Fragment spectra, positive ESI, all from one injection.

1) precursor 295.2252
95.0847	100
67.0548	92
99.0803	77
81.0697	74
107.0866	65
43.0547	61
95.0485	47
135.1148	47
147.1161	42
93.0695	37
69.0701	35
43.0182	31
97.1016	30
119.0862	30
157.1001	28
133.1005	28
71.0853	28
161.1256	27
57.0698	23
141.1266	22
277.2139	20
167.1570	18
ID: Likely formula C18H30O3 ([M+H]+, ion C18H31O3+).
Peaks: m/z 157.1001 C12H13+ | m/z 147.1161 C11H15+ | m/z 141.1266 C9H17O+ | m/z 133.1005 C10H13+ | m/z 119.0862 C9H11+ | m/z 99.0803 C6H11O+ | m/z 97.1016 C7H13+ | m/z 95.0847 C7H11+ | m/z 95.0485 C6H7O+ | m/z 93.0695 C7H9+ | m/z 81.0697 C6H9+ | m/z 71.0853 C5H11+ | m/z 69.0701 C5H9+ | m/z 67.0548 C5H7+ | m/z 57.0698 C4H9+ | m/z 43.0547 C3H7+ | m/z 43.0182 C2H3O+

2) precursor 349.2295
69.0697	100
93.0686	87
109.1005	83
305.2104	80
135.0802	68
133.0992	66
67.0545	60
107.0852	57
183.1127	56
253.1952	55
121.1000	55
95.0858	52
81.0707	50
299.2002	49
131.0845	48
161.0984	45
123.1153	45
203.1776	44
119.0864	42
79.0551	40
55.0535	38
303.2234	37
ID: Neutral losses: CH2O2 to 303.2234. Fragments with one fitting formula: 135.0802 C9H11O+, 109.1005 C8H13+, 107.0852 C8H11+, 95.0858 C7H11+, 69.0697 C5H9+, 67.0545 C5H7+, 55.0535 C4H7+.

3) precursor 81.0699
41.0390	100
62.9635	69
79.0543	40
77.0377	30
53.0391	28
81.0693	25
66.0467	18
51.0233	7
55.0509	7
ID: Best ion formula, uncertain: C6H9+.
Peaks: m/z 81.0693 precursor | m/z 53.0391 C4H5+ (loss of C2H4) | m/z 51.0233 C4H3+ (loss of C2H6) | m/z 41.0390 C3H5+ (loss of C3H4)

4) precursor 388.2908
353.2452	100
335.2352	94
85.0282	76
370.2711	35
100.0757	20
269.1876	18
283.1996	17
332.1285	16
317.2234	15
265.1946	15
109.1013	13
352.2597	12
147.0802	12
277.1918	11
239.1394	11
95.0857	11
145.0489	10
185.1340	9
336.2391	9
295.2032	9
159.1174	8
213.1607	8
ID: Fragments with one fitting formula: 109.1013 C8H13+, 100.0757 C5H10NO+, 95.0857 C7H11+, 85.0282 C4H5O2+.

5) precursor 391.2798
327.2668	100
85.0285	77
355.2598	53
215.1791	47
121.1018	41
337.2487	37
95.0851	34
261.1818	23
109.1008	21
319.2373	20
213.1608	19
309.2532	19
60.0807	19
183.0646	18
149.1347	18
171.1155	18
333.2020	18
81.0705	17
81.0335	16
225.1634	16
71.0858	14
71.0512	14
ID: Neutral losses: 3 H2O to 337.2487. Fragments with one fitting formula: 109.1008 C8H13+, 95.0851 C7H11+, 85.0285 C4H5O2+, 81.0335 C5H5O+, 71.0858 C5H11+, 60.0807 C3H10N+. Often a marker: 85.0285 (the acylcarnitine marker); isomers are possible.

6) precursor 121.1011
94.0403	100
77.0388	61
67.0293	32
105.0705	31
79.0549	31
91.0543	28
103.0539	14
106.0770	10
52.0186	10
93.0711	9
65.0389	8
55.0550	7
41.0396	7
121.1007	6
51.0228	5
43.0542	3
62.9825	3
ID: The ion is C9H13+. Possibly formed in the source.
Peaks: m/z 121.1007 precursor | m/z 105.0705 C8H9+ (loss of CH4) | m/z 91.0543 C7H7+ (loss of C2H6) | m/z 79.0549 C6H7+ (loss of C3H6) | m/z 77.0388 C6H5+ (loss of C3H8) | m/z 65.0389 C5H5+ (loss of C4H8) | m/z 55.0550 C4H7+ (loss of C5H6) | m/z 51.0228 C4H3+ (loss of C5H10)

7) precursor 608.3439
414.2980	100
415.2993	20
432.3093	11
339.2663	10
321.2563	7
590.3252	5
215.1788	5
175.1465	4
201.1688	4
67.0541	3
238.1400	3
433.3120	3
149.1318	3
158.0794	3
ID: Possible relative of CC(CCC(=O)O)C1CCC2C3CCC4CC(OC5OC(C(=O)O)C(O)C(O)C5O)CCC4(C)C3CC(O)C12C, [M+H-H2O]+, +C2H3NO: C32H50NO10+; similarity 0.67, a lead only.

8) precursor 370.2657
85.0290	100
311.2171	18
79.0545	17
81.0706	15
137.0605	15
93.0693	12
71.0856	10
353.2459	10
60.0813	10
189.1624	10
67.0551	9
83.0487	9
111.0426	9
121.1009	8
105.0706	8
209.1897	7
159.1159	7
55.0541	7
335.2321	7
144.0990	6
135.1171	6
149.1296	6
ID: Fragments with one fitting formula: 159.1159 C12H15+, 135.1171 C10H15+, 121.1009 C9H13+, 93.0693 C7H9+, 83.0487 C5H7O+, 79.0545 C6H7+, 71.0856 C5H11+, 60.0813 C3H10N+, 55.0541 C4H7+.

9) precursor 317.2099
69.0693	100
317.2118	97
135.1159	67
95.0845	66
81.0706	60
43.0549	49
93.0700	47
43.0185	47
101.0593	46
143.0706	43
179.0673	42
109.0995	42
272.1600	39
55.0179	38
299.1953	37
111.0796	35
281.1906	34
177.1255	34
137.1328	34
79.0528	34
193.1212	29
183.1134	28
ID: Best ion formula, uncertain: C20H29O3+.

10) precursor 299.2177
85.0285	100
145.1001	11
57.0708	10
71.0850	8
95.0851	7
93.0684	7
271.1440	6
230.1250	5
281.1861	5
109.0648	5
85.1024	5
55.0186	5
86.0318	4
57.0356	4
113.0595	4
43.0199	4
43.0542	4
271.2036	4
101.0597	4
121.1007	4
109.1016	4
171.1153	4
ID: Fragments with one fitting formula: 95.0851 C7H11+, 85.0285 C4H5O2+, 71.0850 C5H11+.

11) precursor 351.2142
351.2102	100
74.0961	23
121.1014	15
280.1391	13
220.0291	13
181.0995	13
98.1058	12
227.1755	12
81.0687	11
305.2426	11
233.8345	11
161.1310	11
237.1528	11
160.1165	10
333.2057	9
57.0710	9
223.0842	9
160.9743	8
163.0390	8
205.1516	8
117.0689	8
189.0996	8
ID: Fragments with one fitting formula: 121.1014 C9H13+, 74.0961 C4H12N+.

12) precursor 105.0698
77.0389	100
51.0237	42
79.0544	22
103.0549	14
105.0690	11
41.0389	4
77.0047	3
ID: Best ion formula, uncertain: C8H9+. This spectrum alone may not be enough to confirm it.
Peaks: m/z 105.0690 precursor | m/z 79.0544 C6H7+ (loss of C2H2) | m/z 77.0389 C6H5+ (loss of C2H4) | m/z 51.0237 C4H3+ (loss of C4H6)

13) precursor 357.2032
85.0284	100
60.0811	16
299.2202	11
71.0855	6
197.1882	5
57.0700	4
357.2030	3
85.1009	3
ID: Fragments with one fitting formula: 85.0284 C4H5O2+, 71.0855 C5H11+, 60.0811 C3H10N+. Often a marker: 85.0284 (the acylcarnitine marker); isomers are possible.

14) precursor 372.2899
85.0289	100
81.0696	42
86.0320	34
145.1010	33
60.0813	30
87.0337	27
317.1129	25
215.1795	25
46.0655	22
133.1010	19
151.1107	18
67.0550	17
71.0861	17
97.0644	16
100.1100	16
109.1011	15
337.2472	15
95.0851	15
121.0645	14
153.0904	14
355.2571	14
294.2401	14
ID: Fragments with one fitting formula: 145.1010 C11H13+, 133.1010 C10H13+, 121.0645 C8H9O+, 109.1011 C8H13+, 97.0644 C6H9O+, 95.0851 C7H11+, 85.0289 C4H5O2+, 81.0696 C6H9+, 60.0813 C3H10N+, 46.0655 C2H8N+. Often a marker: 85.0289 (the acylcarnitine marker); isomers are possible.

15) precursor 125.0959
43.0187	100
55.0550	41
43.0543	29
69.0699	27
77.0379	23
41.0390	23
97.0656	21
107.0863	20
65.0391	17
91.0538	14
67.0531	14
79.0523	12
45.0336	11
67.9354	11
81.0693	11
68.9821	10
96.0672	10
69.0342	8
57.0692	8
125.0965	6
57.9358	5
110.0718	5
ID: Best ion formula, uncertain: C8H13O+. This spectrum alone may not be enough to confirm it.
Peaks: m/z 125.0965 precursor | m/z 97.0656 C6H9O+ (loss of C2H4) | m/z 91.0538 C7H7+ (loss of CH6O) | m/z 81.0693 C6H9+ (loss of C2H4O) | m/z 77.0379 C6H5+ (loss of C2H8O) | m/z 69.0699 C5H9+ (loss of C3H4O) | m/z 69.0342 C4H5O+ (loss of C4H8) | m/z 67.0531 C5H7+ (loss of C3H6O) | m/z 65.0391 C5H5+ (loss of C3H8O) | m/z 57.0692 C4H9+ (loss of C4H4O) | m/z 55.0550 C4H7+ (loss of C4H6O) | m/z 45.0336 C2H5O+ (loss of C6H8) | m/z 43.0543 C3H7+ (loss of C5H6O) | m/z 43.0187 C2H3O+ (loss of C6H10) | m/z 41.0390 C3H5+ (loss of C5H8O)
Possible structures for C8H12O [M+H]+ (probability): 6-Methyl-3,5-heptadien-2-one, CC(=O)C=CC=C(C)C 17% | 3-methylhepta-3,5-dien-2-one, CC=CC=C(C)C(C)=O 9% | 1-(4-methylcyclopenten-1-yl)ethanone, CC(=O)C1=CCC(C)C1 7% | 4-methylhepta-3,5-dien-2-one, CC=CC(C)=CC(C)=O 6% | 5-methylhepta-3,5-dien-2-one, CC=C(C)C=CC(C)=O 4% | other 57%

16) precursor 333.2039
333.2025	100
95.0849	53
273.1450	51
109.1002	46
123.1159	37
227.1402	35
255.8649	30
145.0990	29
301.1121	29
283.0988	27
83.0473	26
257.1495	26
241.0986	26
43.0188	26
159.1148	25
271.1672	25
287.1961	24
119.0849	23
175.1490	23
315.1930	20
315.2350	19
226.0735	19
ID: Neutral losses: H2O to 315.1930. Fragments with one fitting formula: 123.1159 C9H15+, 119.0849 C9H11+, 95.0849 C7H11+.

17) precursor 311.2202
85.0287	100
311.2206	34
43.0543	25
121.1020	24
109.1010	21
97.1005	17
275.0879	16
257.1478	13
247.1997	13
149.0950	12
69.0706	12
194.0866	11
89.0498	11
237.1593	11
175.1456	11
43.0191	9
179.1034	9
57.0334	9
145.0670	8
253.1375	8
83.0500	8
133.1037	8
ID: Fragments with one fitting formula: 109.1010 C8H13+, 97.1005 C7H13+, 85.0287 C4H5O2+, 57.0334 C3H5O+, 43.0543 C3H7+. Candidate ion formulas, none certain: C18H31O4+ (score 0.14, explains 34%).

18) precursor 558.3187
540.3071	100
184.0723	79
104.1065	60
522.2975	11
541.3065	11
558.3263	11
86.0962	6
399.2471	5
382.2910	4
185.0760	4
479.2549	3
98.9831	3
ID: Likely formula C28H48NO8P ([M+H]+, ion C28H49NO8P+).
Peaks: m/z 540.3071 C28H47NO7P+ (loss of H2O) | m/z 522.2975 C28H45NO6P+ (loss of 2 H2O) | m/z 184.0723 C5H15NO4P+ | m/z 104.1065 C5H14NO+ | m/z 86.0962 C5H12N+

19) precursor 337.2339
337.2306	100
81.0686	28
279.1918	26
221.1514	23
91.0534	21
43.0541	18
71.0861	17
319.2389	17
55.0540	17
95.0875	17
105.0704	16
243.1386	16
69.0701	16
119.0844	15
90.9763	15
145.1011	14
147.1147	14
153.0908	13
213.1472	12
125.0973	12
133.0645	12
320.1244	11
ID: Fragments with one fitting formula: 91.0534 C7H7+, 69.0701 C5H9+, 55.0540 C4H7+, 43.0541 C3H7+. Often a marker: 91.0534 (benzyl or tropylium); isomers are possible.

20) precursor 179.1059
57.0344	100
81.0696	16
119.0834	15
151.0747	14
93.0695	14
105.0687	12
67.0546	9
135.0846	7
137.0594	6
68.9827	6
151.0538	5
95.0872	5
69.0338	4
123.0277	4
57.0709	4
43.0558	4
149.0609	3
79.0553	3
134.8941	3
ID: Best ion formula, uncertain: C11H15O2+. This spectrum alone may not be enough to confirm it.

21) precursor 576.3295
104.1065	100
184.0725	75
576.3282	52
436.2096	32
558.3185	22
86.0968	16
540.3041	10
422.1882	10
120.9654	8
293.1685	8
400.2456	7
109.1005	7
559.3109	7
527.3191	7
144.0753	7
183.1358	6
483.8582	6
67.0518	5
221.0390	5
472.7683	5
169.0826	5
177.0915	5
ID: Likely formula C28H50NO9P ([M+H]+, ion C28H51NO9P+).
Peaks: m/z 576.3282 precursor | m/z 558.3185 C28H49NO8P+ (loss of H2O) | m/z 436.2096 C19H35NO8P+ | m/z 400.2456 C17H39NO7P+ | m/z 184.0725 C5H15NO4P+ | m/z 177.0915 C11H13O2+ | m/z 109.1005 C8H13+ | m/z 104.1065 C5H14NO+ | m/z 86.0968 C5H12N+

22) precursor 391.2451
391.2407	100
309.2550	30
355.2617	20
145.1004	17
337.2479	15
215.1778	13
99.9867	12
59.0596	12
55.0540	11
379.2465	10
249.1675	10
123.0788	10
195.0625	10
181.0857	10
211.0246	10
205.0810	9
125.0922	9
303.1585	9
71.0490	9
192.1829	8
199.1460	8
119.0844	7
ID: Fragments with one fitting formula: 145.1004 C11H13+, 71.0490 C4H7O+, 59.0596 C2H7N2+, 55.0540 C4H7+.

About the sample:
Source: Homo sapiens
MS platform: 6545 Q-TOF LC/MS
Data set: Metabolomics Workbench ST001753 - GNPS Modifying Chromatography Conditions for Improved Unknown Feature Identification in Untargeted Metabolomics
Keywords: GNPS
